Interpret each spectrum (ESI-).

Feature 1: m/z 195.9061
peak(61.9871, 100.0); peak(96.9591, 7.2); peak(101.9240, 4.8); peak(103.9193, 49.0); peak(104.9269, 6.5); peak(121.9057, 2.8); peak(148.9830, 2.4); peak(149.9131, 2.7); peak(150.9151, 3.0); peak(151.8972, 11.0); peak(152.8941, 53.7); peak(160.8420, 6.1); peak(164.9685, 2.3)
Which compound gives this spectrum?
Likely inorganic or metal-containing ion. The spectrum may be mixed. Elutes at 17.3 min. CE 30.

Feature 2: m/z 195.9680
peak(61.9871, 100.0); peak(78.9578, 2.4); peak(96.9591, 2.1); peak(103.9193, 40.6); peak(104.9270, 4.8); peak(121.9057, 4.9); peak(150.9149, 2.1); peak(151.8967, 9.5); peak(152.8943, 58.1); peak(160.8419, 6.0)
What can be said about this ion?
Likely inorganic or metal-containing ion. The spectrum may be mixed. Elutes at 17.3 min. CE 30.

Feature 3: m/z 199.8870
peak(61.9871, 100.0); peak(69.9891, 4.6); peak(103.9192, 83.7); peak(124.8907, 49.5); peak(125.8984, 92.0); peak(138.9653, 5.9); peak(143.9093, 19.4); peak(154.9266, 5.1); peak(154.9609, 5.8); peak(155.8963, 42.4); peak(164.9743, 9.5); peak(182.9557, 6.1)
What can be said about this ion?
Likely inorganic or metal-containing ion. The spectrum may be mixed. Elutes at 17.3 min. CE 30.

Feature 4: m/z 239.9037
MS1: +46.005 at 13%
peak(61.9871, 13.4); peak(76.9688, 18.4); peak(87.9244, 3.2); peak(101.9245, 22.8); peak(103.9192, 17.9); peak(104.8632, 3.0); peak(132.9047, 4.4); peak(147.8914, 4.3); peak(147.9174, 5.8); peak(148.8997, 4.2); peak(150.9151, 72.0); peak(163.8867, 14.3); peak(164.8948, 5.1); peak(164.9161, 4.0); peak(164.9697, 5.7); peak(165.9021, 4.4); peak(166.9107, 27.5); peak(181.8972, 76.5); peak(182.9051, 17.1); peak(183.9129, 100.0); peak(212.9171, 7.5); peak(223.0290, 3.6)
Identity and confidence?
Likely inorganic or metal-containing ion. Elutes at 17.3 min. CE 30.

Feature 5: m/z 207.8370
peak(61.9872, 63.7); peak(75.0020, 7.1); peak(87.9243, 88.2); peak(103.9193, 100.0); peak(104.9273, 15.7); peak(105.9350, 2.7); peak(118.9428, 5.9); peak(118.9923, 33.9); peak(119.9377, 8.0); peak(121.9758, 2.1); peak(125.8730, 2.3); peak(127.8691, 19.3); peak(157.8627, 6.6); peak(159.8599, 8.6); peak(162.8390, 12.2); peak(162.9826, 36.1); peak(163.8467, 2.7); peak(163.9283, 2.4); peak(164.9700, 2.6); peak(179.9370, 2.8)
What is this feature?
Likely inorganic or metal-containing ion. The spectrum may be mixed. Elutes at 17.3 min. CE 30.

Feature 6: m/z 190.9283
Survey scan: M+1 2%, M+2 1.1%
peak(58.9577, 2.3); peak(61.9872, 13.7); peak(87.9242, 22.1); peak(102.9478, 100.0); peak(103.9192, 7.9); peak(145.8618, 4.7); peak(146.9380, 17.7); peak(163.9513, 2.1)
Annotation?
Likely inorganic or metal-containing ion. Elutes at 17.3 min. CE 30.

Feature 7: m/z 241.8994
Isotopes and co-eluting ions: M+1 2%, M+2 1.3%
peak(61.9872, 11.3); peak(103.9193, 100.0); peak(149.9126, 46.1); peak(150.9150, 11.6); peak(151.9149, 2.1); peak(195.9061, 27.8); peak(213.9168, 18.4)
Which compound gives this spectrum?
Likely inorganic or metal-containing ion. Elutes at 17.3 min. CE 30.

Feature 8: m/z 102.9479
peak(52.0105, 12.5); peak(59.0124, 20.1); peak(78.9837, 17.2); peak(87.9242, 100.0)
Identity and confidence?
Likely inorganic or metal-containing ion. A better scan would help confirm this. Elutes at 17.3 min. CE 30.

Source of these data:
Sample origin: Homo sapiens
MS platform: Thermo Q Exactive Orbitrap
Time: 24 h
Material: cultured cells
Method: negative mode, reversed phase
Strain: T24 bladder cancer cell line
This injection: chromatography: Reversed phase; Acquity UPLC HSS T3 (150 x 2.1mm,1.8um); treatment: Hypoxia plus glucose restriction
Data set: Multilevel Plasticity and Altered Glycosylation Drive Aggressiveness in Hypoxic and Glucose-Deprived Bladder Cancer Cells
